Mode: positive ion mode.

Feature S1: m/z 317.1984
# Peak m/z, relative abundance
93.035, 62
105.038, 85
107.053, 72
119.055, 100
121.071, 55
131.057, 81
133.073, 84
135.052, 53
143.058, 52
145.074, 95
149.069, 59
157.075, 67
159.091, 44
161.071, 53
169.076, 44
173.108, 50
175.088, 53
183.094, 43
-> Low-mass fragments fit 169.076 C11H9N2+. Elutes at 239 s.

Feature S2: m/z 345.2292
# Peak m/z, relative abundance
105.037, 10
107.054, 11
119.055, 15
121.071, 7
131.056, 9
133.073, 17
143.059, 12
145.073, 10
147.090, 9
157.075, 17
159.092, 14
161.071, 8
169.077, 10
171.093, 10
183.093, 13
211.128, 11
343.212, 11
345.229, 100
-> Low-mass fragments fit 169.077 C11H9N2+. Elutes at 267 s.

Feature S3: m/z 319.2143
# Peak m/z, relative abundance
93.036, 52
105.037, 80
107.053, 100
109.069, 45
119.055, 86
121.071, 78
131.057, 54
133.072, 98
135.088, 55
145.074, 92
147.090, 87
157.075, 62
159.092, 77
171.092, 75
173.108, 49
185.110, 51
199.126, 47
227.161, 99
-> Low-mass fragments fit 157.075 C10H9N2+. Elutes at 273 s.

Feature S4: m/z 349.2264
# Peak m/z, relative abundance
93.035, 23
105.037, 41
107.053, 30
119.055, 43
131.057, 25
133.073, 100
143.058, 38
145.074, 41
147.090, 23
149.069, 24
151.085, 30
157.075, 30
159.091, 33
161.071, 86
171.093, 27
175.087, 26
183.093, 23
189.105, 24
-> Not annotated. Elutes at 269 s.

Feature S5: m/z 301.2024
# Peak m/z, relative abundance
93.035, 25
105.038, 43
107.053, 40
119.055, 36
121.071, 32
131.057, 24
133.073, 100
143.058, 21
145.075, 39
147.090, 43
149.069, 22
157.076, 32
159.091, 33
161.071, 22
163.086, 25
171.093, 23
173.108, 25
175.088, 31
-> Low-mass fragments fit 157.076 C10H9N2+. Elutes at 256 s.

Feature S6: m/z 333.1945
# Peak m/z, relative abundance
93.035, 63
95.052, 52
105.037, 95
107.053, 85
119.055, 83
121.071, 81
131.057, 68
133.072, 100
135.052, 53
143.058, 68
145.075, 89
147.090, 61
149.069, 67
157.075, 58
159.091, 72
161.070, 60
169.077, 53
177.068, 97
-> Low-mass fragments fit 169.077 C11H9N2+. Elutes at 252 s.

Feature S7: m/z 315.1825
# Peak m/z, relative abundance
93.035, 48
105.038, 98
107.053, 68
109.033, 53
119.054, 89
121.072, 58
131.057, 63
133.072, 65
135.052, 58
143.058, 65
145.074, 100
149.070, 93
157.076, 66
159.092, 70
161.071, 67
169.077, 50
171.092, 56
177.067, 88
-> Low-mass fragments fit 157.076 C10H9N2+. Elutes at 235 s.

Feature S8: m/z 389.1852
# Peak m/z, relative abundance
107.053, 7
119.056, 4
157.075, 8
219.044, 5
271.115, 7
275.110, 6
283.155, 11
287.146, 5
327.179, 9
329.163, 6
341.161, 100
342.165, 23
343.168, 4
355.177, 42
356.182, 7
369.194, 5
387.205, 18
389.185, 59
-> Best ion formula, uncertain: C24H25N2O3+. This scan alone may not settle the call. Much of the strong signal is not assigned to this ion. Elutes at 262 s.

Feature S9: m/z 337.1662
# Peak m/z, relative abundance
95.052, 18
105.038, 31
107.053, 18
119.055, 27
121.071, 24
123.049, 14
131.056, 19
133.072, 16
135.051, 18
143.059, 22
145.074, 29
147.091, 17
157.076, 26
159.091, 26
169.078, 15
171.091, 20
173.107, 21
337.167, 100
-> Low-mass fragments fit 157.076 C10H9N2+. Elutes at 272 s.

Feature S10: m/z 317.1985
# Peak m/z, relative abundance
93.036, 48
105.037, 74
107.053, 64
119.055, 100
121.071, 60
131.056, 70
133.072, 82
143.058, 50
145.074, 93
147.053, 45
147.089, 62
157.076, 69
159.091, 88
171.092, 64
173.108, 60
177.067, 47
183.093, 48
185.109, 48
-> Low-mass fragments fit 157.076 C10H9N2+. Elutes at 270 s.

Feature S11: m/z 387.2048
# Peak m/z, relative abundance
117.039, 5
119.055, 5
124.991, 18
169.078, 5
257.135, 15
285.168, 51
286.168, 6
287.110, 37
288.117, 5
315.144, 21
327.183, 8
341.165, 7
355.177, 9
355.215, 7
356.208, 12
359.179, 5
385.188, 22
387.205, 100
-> Precursor loses CH4O to 355.177, C2H4O2 to 327.183. Elutes at 239 s.

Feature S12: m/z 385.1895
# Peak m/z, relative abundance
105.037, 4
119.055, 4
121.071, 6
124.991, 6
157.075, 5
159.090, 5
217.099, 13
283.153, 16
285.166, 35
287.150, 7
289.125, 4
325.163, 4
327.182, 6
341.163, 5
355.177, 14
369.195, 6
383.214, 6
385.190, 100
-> Likely calcium adduct ion: CaC17H30N4O2Na+. Elutes at 255 s.

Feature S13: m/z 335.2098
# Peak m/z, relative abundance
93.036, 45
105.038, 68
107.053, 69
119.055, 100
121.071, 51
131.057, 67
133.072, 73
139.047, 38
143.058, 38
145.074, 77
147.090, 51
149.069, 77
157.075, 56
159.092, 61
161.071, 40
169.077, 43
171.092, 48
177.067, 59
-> No annotation. Elutes at 251 s.

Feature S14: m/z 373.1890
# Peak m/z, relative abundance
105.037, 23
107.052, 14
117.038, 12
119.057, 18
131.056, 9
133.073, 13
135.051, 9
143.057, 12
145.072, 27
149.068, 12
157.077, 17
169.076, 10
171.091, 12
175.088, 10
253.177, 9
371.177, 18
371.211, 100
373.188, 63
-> No confident match or formula. Elutes at 258 s.

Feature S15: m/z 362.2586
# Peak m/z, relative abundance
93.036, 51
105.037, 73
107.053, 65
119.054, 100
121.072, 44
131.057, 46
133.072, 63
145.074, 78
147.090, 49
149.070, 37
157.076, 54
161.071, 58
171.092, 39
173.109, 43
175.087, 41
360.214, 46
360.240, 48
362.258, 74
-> Low-mass fragments fit 157.076 C10H9N2+. Elutes at 224 s.

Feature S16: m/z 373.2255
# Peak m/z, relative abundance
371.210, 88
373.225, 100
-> Formula candidates: C18H34N2O4P+ (score 0.26, explains 49%). Elutes at 251 s.

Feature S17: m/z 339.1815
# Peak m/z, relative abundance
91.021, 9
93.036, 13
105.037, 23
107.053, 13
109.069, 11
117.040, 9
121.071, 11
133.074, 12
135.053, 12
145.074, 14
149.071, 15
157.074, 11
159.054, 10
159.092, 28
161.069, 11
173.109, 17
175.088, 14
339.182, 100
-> Best ion formula, uncertain: C19H23N4O2+. This scan alone may not settle the call. Elutes at 265 s.

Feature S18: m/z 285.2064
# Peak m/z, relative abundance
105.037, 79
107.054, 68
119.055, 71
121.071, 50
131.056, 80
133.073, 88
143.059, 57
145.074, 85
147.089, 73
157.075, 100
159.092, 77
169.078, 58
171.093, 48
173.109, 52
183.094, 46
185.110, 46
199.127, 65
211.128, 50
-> Unknown. Elutes at 253 s.

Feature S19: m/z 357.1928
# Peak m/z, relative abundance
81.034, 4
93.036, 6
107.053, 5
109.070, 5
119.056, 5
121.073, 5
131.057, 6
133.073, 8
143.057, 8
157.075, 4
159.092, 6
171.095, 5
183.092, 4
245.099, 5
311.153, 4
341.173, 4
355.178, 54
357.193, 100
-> Formula candidates: C19H25N4O3+ (score 0.34, explains 49%). Low-mass fragments fit 81.034 C5H5O+. Elutes at 228 s.

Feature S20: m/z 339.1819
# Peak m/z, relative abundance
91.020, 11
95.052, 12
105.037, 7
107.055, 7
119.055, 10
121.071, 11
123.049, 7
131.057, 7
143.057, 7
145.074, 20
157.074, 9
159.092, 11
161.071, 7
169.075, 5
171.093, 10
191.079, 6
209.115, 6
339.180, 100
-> No confident match or formula. Elutes at 238 s.

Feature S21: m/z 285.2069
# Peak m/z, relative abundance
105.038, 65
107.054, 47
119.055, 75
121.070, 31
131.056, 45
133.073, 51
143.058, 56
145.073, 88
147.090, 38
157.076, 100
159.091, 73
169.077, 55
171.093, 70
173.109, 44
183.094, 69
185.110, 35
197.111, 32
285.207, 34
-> Low-mass fragments fit 157.076 C10H9N2+. Elutes at 231 s.

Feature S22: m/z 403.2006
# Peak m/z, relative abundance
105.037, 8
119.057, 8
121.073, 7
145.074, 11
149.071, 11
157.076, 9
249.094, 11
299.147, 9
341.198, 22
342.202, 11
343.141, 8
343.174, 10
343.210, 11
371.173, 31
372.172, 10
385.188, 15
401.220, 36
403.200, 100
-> Precursor loses CH4O to 371.173. Low-mass fragments fit 157.076 C10H9N2+. Elutes at 253 s.

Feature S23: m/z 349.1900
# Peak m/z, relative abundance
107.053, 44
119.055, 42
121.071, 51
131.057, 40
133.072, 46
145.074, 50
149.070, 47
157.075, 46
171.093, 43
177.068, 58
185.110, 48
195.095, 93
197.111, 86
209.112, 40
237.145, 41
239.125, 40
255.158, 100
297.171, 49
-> No confident match or formula. Elutes at 245 s.

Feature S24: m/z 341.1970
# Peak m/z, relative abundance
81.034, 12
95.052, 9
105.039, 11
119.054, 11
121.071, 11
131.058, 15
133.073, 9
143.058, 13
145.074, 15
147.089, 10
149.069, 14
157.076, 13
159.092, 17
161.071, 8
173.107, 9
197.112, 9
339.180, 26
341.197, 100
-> Low-mass fragments fit 157.076 C10H9N2+, 81.034 C5H5O+. Elutes at 267 s.

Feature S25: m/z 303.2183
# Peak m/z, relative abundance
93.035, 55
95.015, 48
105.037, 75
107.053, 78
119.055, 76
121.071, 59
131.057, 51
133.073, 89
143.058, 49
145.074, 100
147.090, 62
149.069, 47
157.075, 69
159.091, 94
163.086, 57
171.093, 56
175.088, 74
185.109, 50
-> Unknown. Elutes at 263 s.

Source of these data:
Organism or sample type: Sarcophyton glaucum
Mass spectrometer: maXis
Method: C18 reverse phase, ESI positive, maXis
Genotype: clade D
Material: soft coral tissue, dried
Extract: dichloromethane-methanol (1:1)
Latitude and longitude as deposited: 7.08 N, 134.26 E
Title: Sarcophyton coral samples from Palau
